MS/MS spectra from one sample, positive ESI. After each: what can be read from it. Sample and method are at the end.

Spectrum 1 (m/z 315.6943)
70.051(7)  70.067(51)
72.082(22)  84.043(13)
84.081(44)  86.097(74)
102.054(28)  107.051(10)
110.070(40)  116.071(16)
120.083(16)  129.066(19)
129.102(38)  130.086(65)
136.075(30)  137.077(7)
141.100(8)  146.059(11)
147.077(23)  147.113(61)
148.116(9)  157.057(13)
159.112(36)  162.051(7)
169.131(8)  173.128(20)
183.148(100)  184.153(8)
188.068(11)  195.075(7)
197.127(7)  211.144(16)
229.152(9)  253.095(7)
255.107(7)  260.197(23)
Fragments with one fitting formula: 102.054 C4H8NO2+, 86.097 C5H12N+, 84.081 C5H10N+, 72.082 C4H10N+. Often a marker: 86.097 (leucine or isoleucine immonium), 84.081 (lysine or pipecolate immonium); isomers are possible. RT = 2.5 min

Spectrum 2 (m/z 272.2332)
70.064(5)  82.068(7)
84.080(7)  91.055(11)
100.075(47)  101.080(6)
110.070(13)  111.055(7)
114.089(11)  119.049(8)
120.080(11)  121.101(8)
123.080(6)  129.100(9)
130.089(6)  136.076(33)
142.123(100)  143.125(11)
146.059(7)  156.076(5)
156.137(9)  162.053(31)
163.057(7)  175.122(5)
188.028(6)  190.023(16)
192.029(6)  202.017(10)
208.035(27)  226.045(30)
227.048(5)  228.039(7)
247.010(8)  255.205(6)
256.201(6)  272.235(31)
Fragments with one fitting formula: 84.080 C5H10N+, 70.064 C4H8N+. Formula candidates: C14H30N3O2+ (score 0.21, explains 61%). RT = 2.4 min

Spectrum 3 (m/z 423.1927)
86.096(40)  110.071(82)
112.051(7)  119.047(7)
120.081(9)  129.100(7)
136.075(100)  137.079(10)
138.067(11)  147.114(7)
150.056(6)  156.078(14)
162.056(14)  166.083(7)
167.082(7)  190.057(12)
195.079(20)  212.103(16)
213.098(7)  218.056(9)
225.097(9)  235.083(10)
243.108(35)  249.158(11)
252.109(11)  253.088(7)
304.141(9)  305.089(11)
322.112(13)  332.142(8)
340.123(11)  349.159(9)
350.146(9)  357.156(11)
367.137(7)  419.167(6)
Fragments with one fitting formula: 86.096 C5H12N+. Often a marker: 86.096 (leucine or isoleucine immonium); isomers are possible. Formula candidates: C17H31N2O10+ (score 0.10, explains 100%). RT = 2.4 min

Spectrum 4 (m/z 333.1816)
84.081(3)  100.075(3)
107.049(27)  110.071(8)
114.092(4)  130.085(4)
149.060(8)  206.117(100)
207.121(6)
Ion formula probably C18H25N2O4+. The call may need more than this one scan. RT = 2.5 min.
Peak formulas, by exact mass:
  107.049: C7H7O+
  149.060: C9H9O2+
  206.117: C12H16NO2+

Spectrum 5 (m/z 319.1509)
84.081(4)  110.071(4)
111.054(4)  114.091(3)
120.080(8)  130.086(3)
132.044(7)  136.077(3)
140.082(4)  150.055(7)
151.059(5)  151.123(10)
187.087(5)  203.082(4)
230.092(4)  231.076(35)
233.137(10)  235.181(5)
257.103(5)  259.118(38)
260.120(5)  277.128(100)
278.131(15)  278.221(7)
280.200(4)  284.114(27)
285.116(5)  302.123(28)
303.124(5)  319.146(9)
Ion formula probably C14H19N6O3+. A better scan would help confirm this. RT = 2.7 min.
Peak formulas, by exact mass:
  110.071: C5H8N3+
  120.080: C8H10N+
  132.044: C8H6NO+
  150.055: C8H8NO2+
  151.059: C6H7N4O+
  151.123: C9H15N2+
  187.087: C11H11N2O+
  203.082: C11H11N2O2+
  230.092: C12H12N3O2+ (C2H7N3O lost)
  231.076: C12H11N2O3+ (C2H8N4 lost)
  233.137: C12H17N4O+ (C2H2N2O2 lost)
  257.103: C13H13N4O2+ (CH6N2O lost)
  259.118: C13H15N4O2+ (CH4N2O lost)
  277.128: C13H17N4O3+ (CH2N2 lost)
  284.114: C14H14N5O2+ (H2O + NH3 lost)
  302.123: C14H16N5O3+ (NH3 lost)
  319.146: precursor

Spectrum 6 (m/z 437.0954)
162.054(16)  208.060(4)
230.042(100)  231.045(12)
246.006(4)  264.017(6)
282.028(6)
Ion formula probably C20H18N2NaO8+. RT = 2.3 min.
Peak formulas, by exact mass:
  162.054: C9H8NO2+

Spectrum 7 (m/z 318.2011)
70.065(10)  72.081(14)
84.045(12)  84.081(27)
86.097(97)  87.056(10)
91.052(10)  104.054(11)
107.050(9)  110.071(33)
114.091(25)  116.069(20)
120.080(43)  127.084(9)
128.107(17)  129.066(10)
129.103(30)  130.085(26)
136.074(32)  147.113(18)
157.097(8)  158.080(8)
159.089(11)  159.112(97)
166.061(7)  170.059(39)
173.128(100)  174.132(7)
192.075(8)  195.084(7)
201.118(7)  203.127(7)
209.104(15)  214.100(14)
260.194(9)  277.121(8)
Likely formula C14H27N3O5 ([M+H]+, ion C14H28N3O5+). A better scan would help confirm this. RT = 2.7 min.
Peak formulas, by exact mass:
  70.065: C4H8N+
  72.081: C4H10N+
  84.045: C4H6NO+
  84.081: C5H10N+
  86.097: C5H12N+
  87.056: C3H7N2O+
  91.052: C7H7+
  107.050: C7H7O+
  110.071: C5H8N3+
  114.091: C6H12NO+
  116.069: C5H10NO2+
  120.080: C8H10N+
  127.084: C6H11N2O+
  128.107: C7H14NO+
  129.066: C5H9N2O2+
  129.103: C6H13N2O+
  130.085: C6H12NO2+
  136.074: C8H10NO+
  147.113: C6H15N2O2+
  157.097: C7H13N2O2+
  158.080: C7H12NO3+
  159.089: C10H11N2+
  159.112: C7H15N2O2+
  166.061: C7H8N3O2+
  170.059: C11H8NO+
  173.128: C8H17N2O2+
  203.127: C10H19O4+
  260.194: C12H26N3O3+ (C2H2O2 lost)
Possible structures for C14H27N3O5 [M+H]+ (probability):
  Ser-Ile-Val, CCC(C)C(NC(=O)C(N)CO)C(=O)NC(C(=O)O)C(C)C 8%
  Ser-Leu-Val, CC(C)CC(NC(=O)C(N)CO)C(=O)NC(C(=O)O)C(C)C 7%
  Ser-Val-Ile, CCC(C)C(NC(=O)C(NC(=O)C(N)CO)C(C)C)C(=O)O 3%
  Leu-Ser-Val, CC(C)CC(N)C(=O)NC(CO)C(=O)NC(C(=O)O)C(C)C 3%
  none of these 79%

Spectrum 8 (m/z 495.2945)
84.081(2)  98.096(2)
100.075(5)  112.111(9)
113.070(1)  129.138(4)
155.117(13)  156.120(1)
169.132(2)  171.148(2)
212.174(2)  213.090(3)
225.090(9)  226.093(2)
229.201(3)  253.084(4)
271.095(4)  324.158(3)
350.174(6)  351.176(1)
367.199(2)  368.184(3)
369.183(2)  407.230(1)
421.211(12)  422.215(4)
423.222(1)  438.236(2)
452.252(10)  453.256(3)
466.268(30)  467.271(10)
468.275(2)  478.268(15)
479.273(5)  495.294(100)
Likely formula C28H38N4O4 ([M+H]+, ion C28H39N4O4+). RT = 3.1 min.
Peak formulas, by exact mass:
  84.081: C5H10N+
  98.096: C6H12N+
  100.075: C5H10NO+
  112.111: C7H14N+
  113.070: C5H9N2O+
  129.138: C7H17N2+
  155.117: C8H15N2O+
  169.132: C9H17N2O+
  171.148: C9H19N2O+
  212.174: C11H22N3O+
  213.090: C14H13O2+
  225.090: C15H13O2+
  229.201: C11H25N4O+
  253.084: C16H13O3+
  324.158: C20H22NO3+
  350.174: C22H24NO3+
  367.199: C22H27N2O3+
  368.184: C22H26NO4+
  407.230: C25H31N2O3+ (C3H8N2O lost)
  421.211: C25H29N2O4+ (C3H10N2 lost)
  423.222: C25H31N2O4+ (C3H8N2 lost)
  438.236: C25H32N3O4+ (C3H7N lost)
  452.252: C26H34N3O4+ (C2H5N lost)
  466.268: C27H36N3O4+ (CH3N lost)
  478.268: C28H36N3O4+ (NH3 lost)
  495.294: precursor
Possible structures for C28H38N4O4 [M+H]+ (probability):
  O=C1CC2NCCCNCCCCN(CCCN1)C(=O)CCc1ccc(O)c(c1)Oc1ccc2cc1 (in silico) 17%
  none of these 83%

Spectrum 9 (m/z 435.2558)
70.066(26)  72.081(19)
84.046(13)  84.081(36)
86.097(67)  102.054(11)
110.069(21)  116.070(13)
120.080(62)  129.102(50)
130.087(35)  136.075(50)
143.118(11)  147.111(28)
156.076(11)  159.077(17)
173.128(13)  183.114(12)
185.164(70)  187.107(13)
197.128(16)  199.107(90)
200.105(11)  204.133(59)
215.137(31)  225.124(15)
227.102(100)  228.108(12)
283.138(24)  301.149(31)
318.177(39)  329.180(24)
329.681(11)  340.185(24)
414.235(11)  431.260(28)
Fragments with one fitting formula: 116.070 C5H10NO2+, 102.054 C4H8NO2+, 86.097 C5H12N+, 84.081 C5H10N+, 84.046 C4H6NO+, 72.081 C4H10N+, 70.066 C4H8N+. Often a marker: 86.097 (leucine or isoleucine immonium), 84.081 (lysine or pipecolate immonium), 70.066 (proline immonium); isomers are possible. RT = 3.1 min

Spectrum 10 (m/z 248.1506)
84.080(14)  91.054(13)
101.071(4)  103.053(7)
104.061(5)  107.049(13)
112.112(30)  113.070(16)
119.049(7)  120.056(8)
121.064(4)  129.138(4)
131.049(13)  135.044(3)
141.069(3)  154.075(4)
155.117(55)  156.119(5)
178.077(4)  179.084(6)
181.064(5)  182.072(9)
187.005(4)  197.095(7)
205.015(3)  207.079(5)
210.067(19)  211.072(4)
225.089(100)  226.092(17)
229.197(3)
Fragments with one fitting formula: 112.112 C7H14N+, 84.080 C5H10N+. RT = 3.1 min

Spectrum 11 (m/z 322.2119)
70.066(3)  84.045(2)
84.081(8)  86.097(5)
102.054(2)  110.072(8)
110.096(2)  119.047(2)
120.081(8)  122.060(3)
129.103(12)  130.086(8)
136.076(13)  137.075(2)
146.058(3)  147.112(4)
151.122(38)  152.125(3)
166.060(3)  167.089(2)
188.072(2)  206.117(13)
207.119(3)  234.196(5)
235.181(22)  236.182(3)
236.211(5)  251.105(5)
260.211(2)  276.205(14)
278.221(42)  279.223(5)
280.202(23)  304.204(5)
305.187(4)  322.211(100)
The ion is C17H28N3O3+. A better scan would help confirm this. RT = 2.6 min.
Peak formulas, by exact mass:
  70.066: C4H8N+
  84.045: C4H6NO+
  84.081: C5H10N+
  86.097: C5H12N+
  102.054: C4H8NO2+
  110.072: C5H8N3+
  110.096: C7H12N+
  120.081: C8H10N+
  122.060: C7H8NO+
  129.103: C6H13N2O+
  130.086: C6H12NO2+
  136.076: C8H10NO+
  146.058: C9H8NO+
  147.112: C6H15N2O2+
  151.122: C9H15N2+
  166.060: C7H8N3O2+
  206.117: C12H16NO2+
  234.196: C14H24N3+ (C3H4O3 lost)
  235.181: C14H23N2O+ (C3H5NO2 lost)
  236.211: C14H26N3+ (C3H2O3 lost)
  260.211: C16H26N3+ (CH2O3 lost)
  276.205: C16H26N3O+ (CH2O2 lost)
  278.221: C16H28N3O+ (CO2 lost)
  280.202: C15H26N3O2+ (C2H2O lost)
  304.204: C17H26N3O2+ (H2O lost)
  305.187: C17H25N2O3+ (NH3 lost)
  322.211: precursor

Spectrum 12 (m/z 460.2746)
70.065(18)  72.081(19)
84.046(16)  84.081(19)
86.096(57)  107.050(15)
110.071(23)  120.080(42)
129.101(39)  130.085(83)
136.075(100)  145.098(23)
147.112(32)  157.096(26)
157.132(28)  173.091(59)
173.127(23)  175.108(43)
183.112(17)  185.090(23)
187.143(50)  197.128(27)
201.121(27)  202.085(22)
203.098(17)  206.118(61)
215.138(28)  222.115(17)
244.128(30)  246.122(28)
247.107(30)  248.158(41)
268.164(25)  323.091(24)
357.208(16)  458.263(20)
Likely formula C20H37N5O7 ([M+H]+, ion C20H38N5O7+). A better scan would help confirm this. RT = 3.1 min.
Peak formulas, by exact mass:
  70.065: C4H8N+
  72.081: C4H10N+
  84.046: C4H6NO+
  84.081: C5H10N+
  86.096: C5H12N+
  107.050: C7H7O+
  110.071: C5H8N3+
  120.080: C8H10N+
  129.101: C6H13N2O+
  130.085: C6H12NO2+
  136.075: C8H10NO+
  145.098: C6H13N2O2+
  147.112: C6H15N2O2+
  157.096: C7H13N2O2+
  157.132: C8H17N2O+
  173.091: C7H13N2O3+
  173.127: C8H17N2O2+
  175.108: C7H15N2O3+
  183.112: C9H15N2O2+
  187.143: C9H19N2O2+
  197.128: C10H17N2O2+
  201.121: C9H17N2O3+
  202.085: C12H12NO2+
  206.118: C12H16NO2+
  215.138: C10H19N2O3+
  244.128: C10H18N3O4+
  246.122: C13H16N3O2+
  247.107: C13H15N2O3+
  248.158: C10H22N3O4+
  268.164: C13H22N3O3+
  357.208: C16H29N4O5+

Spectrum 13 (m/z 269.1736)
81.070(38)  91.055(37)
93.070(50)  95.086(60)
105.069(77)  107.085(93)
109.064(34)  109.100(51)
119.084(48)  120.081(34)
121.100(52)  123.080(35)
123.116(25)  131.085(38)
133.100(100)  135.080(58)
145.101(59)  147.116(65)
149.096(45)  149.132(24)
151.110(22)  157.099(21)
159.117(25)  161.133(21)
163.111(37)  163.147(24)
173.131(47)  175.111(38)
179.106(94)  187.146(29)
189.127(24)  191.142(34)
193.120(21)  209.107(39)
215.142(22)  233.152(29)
Neutral losses: 2 H2O to 233.152, 3 H2O to 215.142, C6H10O4 to 123.116. Fragments with one fitting formula: 95.086 C7H11+. RT = 2.9 min

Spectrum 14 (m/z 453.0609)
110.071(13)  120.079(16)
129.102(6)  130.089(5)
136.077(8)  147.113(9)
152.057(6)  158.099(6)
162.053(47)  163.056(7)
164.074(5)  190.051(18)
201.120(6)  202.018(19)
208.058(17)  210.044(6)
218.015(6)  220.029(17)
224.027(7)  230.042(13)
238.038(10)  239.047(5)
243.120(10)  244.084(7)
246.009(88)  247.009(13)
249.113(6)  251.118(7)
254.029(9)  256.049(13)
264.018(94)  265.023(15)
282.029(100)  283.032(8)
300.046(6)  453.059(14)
Formula candidates: C15H21N2O10S2+ (score 0.11, explains 100%). RT = 2.4 min

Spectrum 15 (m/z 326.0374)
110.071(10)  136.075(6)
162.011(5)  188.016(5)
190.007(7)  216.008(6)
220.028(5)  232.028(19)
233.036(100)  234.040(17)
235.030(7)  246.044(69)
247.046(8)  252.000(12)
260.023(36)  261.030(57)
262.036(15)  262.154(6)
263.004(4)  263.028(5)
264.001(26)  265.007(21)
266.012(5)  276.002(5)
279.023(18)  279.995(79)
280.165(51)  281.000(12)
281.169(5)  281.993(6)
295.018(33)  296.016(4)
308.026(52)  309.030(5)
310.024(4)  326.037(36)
Likely Urothion, CSc1c(C(O)CO)sc2nc3nc(N)[nH]c(=O)c3nc12 (C11H11N5O3S2, [M+H]+). RT = 2.5 min.
Peak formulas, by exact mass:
  110.071: C5H8N3+
  136.075: C8H10NO+
  162.011: C7H4N3S+
  220.028: C8H6N5OS+
  232.028: C9H6N5OS+ (C2H6O2S lost)
  252.000: C8H6N5OS2+ (C3H6O2 lost)
  264.001: C9H6N5OS2+ from *c1sc2nc3nc(N)[nH]c(=O)c3nc2c1SC
  276.002: C10H6N5OS2+ (CH6O2 lost)
  279.995: C9H6N5O2S2+ (C2H6O lost)
  308.026: C11H10N5O2S2+ (H2O lost)
  326.037: precursor
Possible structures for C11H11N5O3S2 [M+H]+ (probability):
  Urothion, CSc1c(C(O)CO)sc2nc3nc(N)[nH]c(=O)c3nc12 78%
  none of these 22%

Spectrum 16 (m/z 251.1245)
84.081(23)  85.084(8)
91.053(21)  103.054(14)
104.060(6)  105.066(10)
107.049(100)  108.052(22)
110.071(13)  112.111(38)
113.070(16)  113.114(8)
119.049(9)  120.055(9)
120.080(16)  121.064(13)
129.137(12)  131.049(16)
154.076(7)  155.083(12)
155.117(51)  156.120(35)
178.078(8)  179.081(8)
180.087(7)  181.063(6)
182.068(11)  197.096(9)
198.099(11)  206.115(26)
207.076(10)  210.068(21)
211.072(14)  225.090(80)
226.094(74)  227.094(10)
Fragments with one fitting formula: 129.137 C7H17N2+, 112.111 C7H14N+, 84.081 C5H10N+. Often a marker: 84.081 (lysine or pipecolate immonium); isomers are possible. RT = 3.0 min

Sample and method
Source: Mus musculus
Instrument: maXis
Preparation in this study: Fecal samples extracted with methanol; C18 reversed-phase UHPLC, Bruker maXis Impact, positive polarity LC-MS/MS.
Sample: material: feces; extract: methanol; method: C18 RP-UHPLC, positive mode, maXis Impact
Dataset: SEED Mouse Fecal
